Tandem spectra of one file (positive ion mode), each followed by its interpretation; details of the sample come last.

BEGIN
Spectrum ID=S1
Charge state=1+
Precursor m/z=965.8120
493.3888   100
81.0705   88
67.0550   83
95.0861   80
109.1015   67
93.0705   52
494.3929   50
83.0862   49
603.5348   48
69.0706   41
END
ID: By mass alone: 109.1015 C8H13+, 95.0861 C7H11+, 93.0705 C7H9+, 83.0862 C6H11+, 81.0705 C6H9+, 69.0706 C5H9+, 67.0550 C5H7+. No formula scored well. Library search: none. Retention time: 683 s.

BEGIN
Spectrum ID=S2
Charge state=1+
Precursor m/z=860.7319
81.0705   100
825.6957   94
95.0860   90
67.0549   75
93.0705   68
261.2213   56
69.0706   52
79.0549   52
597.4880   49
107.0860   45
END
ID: Neutral losses: H2O + NH3 to 825.6957. By mass alone: 107.0860 C8H11+, 95.0860 C7H11+, 93.0705 C7H9+, 81.0705 C6H9+, 79.0549 C6H7+, 69.0706 C5H9+, 67.0549 C5H7+. No formula scored well. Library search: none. Retention time: 684 s.

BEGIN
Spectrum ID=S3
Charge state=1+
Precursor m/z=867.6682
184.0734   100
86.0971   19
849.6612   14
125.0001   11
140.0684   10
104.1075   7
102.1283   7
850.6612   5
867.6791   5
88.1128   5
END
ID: Neutral losses: H2O to 849.6612. By mass alone: 104.1075 C5H14NO+, 102.1283 C6H16N+, 86.0971 C5H12N+. No formula scored well. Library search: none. Retention time: 684 s.

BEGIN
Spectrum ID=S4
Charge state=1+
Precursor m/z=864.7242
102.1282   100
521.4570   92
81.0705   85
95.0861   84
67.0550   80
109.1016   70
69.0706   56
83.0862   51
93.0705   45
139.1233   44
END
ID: By mass alone: 139.1233 C8H15N2+, 109.1016 C8H13+, 102.1282 C6H16N+, 95.0861 C7H11+, 93.0705 C7H9+, 83.0862 C6H11+, 81.0705 C6H9+, 69.0706 C5H9+, 67.0550 C5H7+. No formula scored well. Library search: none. Retention time: 684 s.

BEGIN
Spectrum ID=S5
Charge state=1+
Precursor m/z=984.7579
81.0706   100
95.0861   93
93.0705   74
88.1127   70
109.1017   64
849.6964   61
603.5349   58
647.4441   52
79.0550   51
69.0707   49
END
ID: By mass alone: 109.1017 C8H13+, 95.0861 C7H11+, 93.0705 C7H9+, 88.1127 C5H14N+, 81.0706 C6H9+, 79.0550 C6H7+, 69.0707 C5H9+. No formula scored well. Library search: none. Retention time: 685 s.

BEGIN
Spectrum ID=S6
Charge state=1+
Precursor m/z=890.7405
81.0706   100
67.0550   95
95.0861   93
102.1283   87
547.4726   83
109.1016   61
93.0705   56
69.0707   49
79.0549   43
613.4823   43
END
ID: By mass alone: 109.1016 C8H13+, 102.1283 C6H16N+, 95.0861 C7H11+, 93.0705 C7H9+, 81.0706 C6H9+, 79.0549 C6H7+, 69.0707 C5H9+, 67.0550 C5H7+. No formula scored well. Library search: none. Retention time: 685 s.

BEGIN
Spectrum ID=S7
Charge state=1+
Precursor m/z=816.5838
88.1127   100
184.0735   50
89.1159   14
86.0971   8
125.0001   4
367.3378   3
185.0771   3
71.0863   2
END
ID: By mass alone: 88.1127 C5H14N+, 86.0971 C5H12N+. No formula scored well. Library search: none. Retention time: 685 s.

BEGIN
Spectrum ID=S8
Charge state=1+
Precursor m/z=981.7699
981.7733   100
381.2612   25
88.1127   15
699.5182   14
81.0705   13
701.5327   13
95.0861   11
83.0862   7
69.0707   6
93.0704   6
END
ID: By mass alone: 95.0861 C7H11+, 93.0704 C7H9+, 88.1127 C5H14N+, 83.0862 C6H11+, 81.0705 C6H9+, 69.0707 C5H9+. No formula scored well. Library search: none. Retention time: 687 s.

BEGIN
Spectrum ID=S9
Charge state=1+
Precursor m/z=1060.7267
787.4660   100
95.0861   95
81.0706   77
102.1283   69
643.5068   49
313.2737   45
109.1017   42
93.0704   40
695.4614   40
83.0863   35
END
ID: By mass alone: 109.1017 C8H13+, 102.1283 C6H16N+, 95.0861 C7H11+, 93.0704 C7H9+, 83.0863 C6H11+, 81.0706 C6H9+. No formula scored well. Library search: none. Retention time: 687 s.

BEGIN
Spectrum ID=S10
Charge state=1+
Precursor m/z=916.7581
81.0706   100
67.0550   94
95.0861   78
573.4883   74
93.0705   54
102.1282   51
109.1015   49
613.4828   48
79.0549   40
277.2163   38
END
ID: Tentative composition C56H102NO8+. Estimated probability 0.78. Retention time: 688 s.
Peak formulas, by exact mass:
- 67.0550 = C5H7+
- 79.0549 = C6H7+
- 81.0706 = C6H9+
- 93.0705 = C7H9+
- 95.0861 = C7H11+
- 109.1015 = C8H13+
- 277.2163 = C18H29O2+
- 573.4883 = C37H65O4+
- 613.4828 = C39H65O5+

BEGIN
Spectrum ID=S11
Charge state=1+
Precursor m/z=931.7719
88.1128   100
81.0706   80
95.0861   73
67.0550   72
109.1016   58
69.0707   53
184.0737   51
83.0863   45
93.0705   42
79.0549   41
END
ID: By mass alone: 109.1016 C8H13+, 95.0861 C7H11+, 93.0705 C7H9+, 88.1128 C5H14N+, 83.0863 C6H11+, 81.0706 C6H9+, 79.0549 C6H7+, 69.0707 C5H9+, 67.0550 C5H7+. No formula scored well. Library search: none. Retention time: 688 s.

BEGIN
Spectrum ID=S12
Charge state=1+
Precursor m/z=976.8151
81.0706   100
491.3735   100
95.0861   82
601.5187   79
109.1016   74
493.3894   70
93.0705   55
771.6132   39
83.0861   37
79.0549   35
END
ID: By mass alone: 109.1016 C8H13+, 95.0861 C7H11+, 93.0705 C7H9+, 83.0861 C6H11+, 81.0706 C6H9+, 79.0549 C6H7+. No formula scored well. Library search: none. Retention time: 689 s.

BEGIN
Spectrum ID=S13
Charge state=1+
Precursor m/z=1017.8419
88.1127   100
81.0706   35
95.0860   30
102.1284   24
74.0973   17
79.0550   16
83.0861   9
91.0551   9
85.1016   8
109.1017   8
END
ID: By mass alone: 109.1017 C8H13+, 102.1284 C6H16N+, 95.0860 C7H11+, 91.0551 C7H7+, 88.1127 C5H14N+, 85.1016 C6H13+, 83.0861 C6H11+, 81.0706 C6H9+, 79.0550 C6H7+, 74.0973 C4H12N+. No formula scored well. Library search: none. Retention time: 689 s.

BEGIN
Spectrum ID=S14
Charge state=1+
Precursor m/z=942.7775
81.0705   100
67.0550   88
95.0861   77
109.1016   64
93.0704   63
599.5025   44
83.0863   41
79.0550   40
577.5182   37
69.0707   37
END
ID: By mass alone: 109.1016 C8H13+, 95.0861 C7H11+, 93.0704 C7H9+, 83.0863 C6H11+, 81.0705 C6H9+, 79.0550 C6H7+, 69.0707 C5H9+, 67.0550 C5H7+. No formula scored well. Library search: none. Retention time: 691 s.

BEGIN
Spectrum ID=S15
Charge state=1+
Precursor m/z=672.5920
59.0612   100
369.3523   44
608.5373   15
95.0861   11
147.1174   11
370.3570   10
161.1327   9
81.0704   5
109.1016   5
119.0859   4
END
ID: By mass alone: 161.1327 C12H17+, 147.1174 C11H15+, 95.0861 C7H11+, 59.0612 C2H7N2+. No formula scored well. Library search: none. Retention time: 692 s.

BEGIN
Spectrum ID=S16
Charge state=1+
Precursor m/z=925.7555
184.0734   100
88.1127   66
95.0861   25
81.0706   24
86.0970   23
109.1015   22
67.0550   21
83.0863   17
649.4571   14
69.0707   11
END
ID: By mass alone: 109.1015 C8H13+, 95.0861 C7H11+, 88.1127 C5H14N+, 86.0970 C5H12N+, 83.0863 C6H11+, 81.0706 C6H9+, 69.0707 C5H9+, 67.0550 C5H7+. No formula scored well. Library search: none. Retention time: 694 s.

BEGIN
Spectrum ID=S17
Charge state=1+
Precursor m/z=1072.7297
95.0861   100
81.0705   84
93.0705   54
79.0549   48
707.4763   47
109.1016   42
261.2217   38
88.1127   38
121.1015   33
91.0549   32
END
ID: By mass alone: 121.1015 C9H13+, 109.1016 C8H13+, 95.0861 C7H11+, 93.0705 C7H9+, 91.0549 C7H7+, 88.1127 C5H14N+, 81.0705 C6H9+, 79.0549 C6H7+. Commonly read as 91.0549 (benzyl or tropylium), though other structures fit. No formula scored well. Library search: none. Retention time: 695 s.

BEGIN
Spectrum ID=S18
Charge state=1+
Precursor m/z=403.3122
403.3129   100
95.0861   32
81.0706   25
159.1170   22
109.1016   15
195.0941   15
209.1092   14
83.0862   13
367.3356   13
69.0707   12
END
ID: Neutral losses: HCl to 367.3356. By mass alone: 159.1170 C12H15+, 109.1016 C8H13+, 95.0861 C7H11+, 83.0862 C6H11+, 81.0706 C6H9+, 69.0707 C5H9+. Candidate ion formulas, none certain: C27H44Cl+ 0.10. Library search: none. Retention time: 695 s.

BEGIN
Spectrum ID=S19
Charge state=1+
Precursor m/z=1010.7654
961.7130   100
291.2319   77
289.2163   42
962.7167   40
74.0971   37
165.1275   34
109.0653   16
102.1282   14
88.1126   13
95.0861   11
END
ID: Tentative composition C61H104NO10+. Estimated probability 0.59. Retention time: 696 s.
Peak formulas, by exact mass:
- 95.0861 = C7H11+
- 109.0653 = C7H9O+
- 165.1275 = C11H17O+
- 289.2163 = C19H29O2+
- 291.2319 = C19H31O2+
- 961.7130 = C60H97O9+ loss of CH7NO

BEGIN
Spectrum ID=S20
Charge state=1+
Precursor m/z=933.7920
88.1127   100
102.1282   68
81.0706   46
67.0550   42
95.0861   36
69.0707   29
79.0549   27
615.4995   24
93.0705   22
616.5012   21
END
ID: Tentative composition C57H106NO8+. What was isolated is the M+1 isotope of that ion. Estimated probability 0.71. Retention time: 697 s.

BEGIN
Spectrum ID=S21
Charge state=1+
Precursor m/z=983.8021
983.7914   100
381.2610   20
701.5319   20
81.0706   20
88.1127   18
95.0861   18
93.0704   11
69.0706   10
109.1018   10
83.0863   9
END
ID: By mass alone: 109.1018 C8H13+, 95.0861 C7H11+, 93.0704 C7H9+, 88.1127 C5H14N+, 83.0863 C6H11+, 81.0706 C6H9+, 69.0706 C5H9+. No formula scored well. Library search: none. Retention time: 697 s.

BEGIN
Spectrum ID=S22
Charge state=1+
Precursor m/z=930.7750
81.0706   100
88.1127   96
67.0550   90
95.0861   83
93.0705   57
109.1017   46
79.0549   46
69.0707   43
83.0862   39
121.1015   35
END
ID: Tentative composition C57H104NO8+. Estimated probability 0.57. Retention time: 697 s.
Peak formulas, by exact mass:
- 67.0550 = C5H7+
- 69.0707 = C5H9+
- 79.0549 = C6H7+
- 81.0706 = C6H9+
- 83.0862 = C6H11+
- 93.0705 = C7H9+
- 95.0861 = C7H11+
- 109.1017 = C8H13+
- 121.1015 = C9H13+

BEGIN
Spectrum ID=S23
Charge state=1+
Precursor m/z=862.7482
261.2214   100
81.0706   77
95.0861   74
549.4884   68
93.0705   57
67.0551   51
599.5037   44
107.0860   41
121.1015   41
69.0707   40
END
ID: Ion C53H100NO7+, likely [M+NH4]+ of C53H96O7; structure open. Estimated probability 0.92. Retention time: 698 s.
Peak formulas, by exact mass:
- 67.0551 = C5H7+
- 69.0707 = C5H9+
- 81.0706 = C6H9+
- 93.0705 = C7H9+
- 95.0861 = C7H11+
- 107.0860 = C8H11+
- 121.1015 = C9H13+
- 261.2214 = C18H29O+
- 549.4884 = C35H65O4+

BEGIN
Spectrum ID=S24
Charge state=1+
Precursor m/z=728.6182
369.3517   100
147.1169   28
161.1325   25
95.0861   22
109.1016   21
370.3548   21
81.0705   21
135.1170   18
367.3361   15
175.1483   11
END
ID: Ion C46H82NO5+, likely [M+NH4]+ of C46H78O5; structure open. Estimated probability 0.77. Retention time: 700 s.
Peak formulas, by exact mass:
- 81.0705 = C6H9+
- 95.0861 = C7H11+
- 109.1016 = C8H13+
- 135.1170 = C10H15+
- 147.1169 = C11H15+
- 161.1325 = C12H17+
- 175.1483 = C13H19+
- 367.3361 = C27H43+
- 369.3517 = C27H45+

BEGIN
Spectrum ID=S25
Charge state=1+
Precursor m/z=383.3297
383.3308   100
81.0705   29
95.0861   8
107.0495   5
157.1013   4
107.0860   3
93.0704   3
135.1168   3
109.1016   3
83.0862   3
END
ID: Tentatively 3,5-cholestadien-7-one, CC(C)CCCC(C)C1CCC2C3C(=O)C=C4C=CCCC4(C)C3CCC12C or a related isomer (C27H42O, [M+H]+). Estimated probability 0.51. Retention time: 700 s.
Peak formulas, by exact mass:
- 81.0705 = C6H9+
- 83.0862 = C6H11+
- 93.0704 = C7H9+
- 95.0861 = C7H11+
- 107.0495 = C7H7O+
- 107.0860 = C8H11+
- 109.1016 = C8H13+
- 135.1168 = C10H15+
- 157.1013 = C12H13+
- 383.3308 = C27H43O+ (precursor)
Candidates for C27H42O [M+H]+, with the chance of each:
- 3,5-cholestadien-7-one, CC(C)CCCC(C)C1CCC2C3C(=O)C=C4C=CCCC4(C)C3CCC12C (26%)
- CC(C)CCCC(C)C1CCC2C3=CC=C4CC(=O)CCC4(C)C3CCC21C (20%)
- CC(C)CCCC(C)C1CCC2C3=CC(=O)C4CC=CCC4(C)C3CCC21C (6%)
- other (48%)

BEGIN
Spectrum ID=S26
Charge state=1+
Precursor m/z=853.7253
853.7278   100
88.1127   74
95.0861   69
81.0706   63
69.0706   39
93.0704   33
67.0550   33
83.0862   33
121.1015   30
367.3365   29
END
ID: Tentative composition C53H98NaO6+. A better scan would help confirm this. Estimated probability 0.85. Retention time: 701 s.
Peak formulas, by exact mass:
- 67.0550 = C5H7+
- 69.0706 = C5H9+
- 81.0706 = C6H9+
- 83.0862 = C6H11+
- 93.0704 = C7H9+
- 95.0861 = C7H11+
- 121.1015 = C9H13+
- 853.7278 = C53H98NaO6+ (precursor)

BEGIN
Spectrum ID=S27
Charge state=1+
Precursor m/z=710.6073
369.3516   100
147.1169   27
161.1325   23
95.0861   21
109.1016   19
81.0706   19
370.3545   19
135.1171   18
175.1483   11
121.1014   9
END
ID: Tentative composition C46H80NO4+. Estimated probability 0.69. Retention time: 701 s.
Peak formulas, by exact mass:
- 81.0706 = C6H9+
- 95.0861 = C7H11+
- 109.1016 = C8H13+
- 121.1014 = C9H13+
- 135.1171 = C10H15+
- 147.1169 = C11H15+
- 161.1325 = C12H17+
- 175.1483 = C13H19+
- 369.3516 = C27H45+

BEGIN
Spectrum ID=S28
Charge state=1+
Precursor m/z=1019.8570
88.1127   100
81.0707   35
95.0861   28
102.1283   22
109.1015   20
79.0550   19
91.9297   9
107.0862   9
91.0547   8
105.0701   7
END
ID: By mass alone: 109.1015 C8H13+, 107.0862 C8H11+, 105.0701 C8H9+, 102.1283 C6H16N+, 95.0861 C7H11+, 91.0547 C7H7+, 88.1127 C5H14N+, 81.0707 C6H9+, 79.0550 C6H7+. No formula scored well. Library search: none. Retention time: 701 s.

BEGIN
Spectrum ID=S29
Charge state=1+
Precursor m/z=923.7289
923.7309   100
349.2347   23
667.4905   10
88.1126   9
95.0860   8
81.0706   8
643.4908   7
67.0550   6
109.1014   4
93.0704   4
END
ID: Tentative composition C56H100NaO8+. Retention time: 703 s.
Peak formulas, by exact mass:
- 67.0550 = C5H7+
- 81.0706 = C6H9+
- 93.0704 = C7H9+
- 95.0860 = C7H11+
- 109.1014 = C8H13+
- 349.2347 = C19H34NaO4+
- 643.4908 = C38H68NaO6+
- 667.4905 = C40H68NaO6+
- 923.7309 = C56H100NaO8+ (precursor)

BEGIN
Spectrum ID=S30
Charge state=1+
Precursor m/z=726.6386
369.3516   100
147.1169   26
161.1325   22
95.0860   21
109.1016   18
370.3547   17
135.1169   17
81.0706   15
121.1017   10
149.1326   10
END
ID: Ion C47H84NO4+, likely [M+NH4]+ of C47H80O4; structure open. Estimated probability 0.90. Retention time: 703 s.
Peak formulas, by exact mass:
- 81.0706 = C6H9+
- 95.0860 = C7H11+
- 109.1016 = C8H13+
- 121.1017 = C9H13+
- 135.1169 = C10H15+
- 147.1169 = C11H15+
- 149.1326 = C11H17+
- 161.1325 = C12H17+
- 369.3516 = C27H45+

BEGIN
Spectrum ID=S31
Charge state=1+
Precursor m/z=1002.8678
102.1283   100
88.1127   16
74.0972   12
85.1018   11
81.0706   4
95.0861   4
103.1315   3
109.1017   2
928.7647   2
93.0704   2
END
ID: By mass alone: 102.1283 C6H16N+, 88.1127 C5H14N+, 85.1018 C6H13+, 74.0972 C4H12N+. No formula scored well. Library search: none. Retention time: 705 s.

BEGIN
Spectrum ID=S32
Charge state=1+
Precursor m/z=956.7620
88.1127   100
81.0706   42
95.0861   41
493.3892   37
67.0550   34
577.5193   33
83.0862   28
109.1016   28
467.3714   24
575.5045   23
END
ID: By mass alone: 109.1016 C8H13+, 95.0861 C7H11+, 88.1127 C5H14N+, 83.0862 C6H11+, 81.0706 C6H9+, 67.0550 C5H7+. No formula scored well. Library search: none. Retention time: 707 s.

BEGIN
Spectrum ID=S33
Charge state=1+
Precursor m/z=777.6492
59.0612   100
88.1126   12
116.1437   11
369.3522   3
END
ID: By mass alone: 116.1437 C7H18N+, 88.1126 C5H14N+, 59.0612 C2H7N2+. No formula scored well. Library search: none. Retention time: 709 s.

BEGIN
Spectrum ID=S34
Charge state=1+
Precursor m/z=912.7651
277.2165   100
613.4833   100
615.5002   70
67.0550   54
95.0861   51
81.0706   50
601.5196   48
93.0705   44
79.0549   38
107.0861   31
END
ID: Tentative composition C57H102NO7+. Retention time: 710 s.
Peak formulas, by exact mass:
- 67.0550 = C5H7+
- 79.0549 = C6H7+
- 81.0706 = C6H9+
- 93.0705 = C7H9+
- 95.0861 = C7H11+
- 107.0861 = C8H11+
- 277.2165 = C18H29O2+
- 601.5196 = C39H69O4+
- 613.4833 = C39H65O5+
- 615.5002 = C39H67O5+

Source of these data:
Source: Homo sapiens
Study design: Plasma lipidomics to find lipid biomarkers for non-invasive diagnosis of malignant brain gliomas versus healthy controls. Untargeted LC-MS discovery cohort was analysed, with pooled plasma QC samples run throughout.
Extract: chloroform/methanol (2:1)
Material: plasma
Project: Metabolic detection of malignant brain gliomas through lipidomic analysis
Keywords: Malignant brain gliomas, Lipidomics
